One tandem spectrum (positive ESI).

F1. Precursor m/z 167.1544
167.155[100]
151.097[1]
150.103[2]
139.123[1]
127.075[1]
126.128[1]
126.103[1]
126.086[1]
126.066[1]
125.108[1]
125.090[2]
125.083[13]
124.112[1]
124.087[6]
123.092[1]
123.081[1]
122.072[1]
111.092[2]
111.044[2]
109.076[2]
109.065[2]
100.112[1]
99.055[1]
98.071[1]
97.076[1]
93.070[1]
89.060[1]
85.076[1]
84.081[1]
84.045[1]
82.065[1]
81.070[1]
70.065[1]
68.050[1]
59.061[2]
Mass differences fit C4H8 to 111.092. Ion formula probably C10H19N2+. This spectrum alone may not be enough to confirm it. Retention time: 7.1 min.

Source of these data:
Organism or sample type: Homo sapiens
Acquired on: Q Exactive
Preparation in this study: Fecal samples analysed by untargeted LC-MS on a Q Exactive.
Material: feces
Clinical group: inflammatory bowel disease
Study: IBD Stool Samples Metabolomics
Accession: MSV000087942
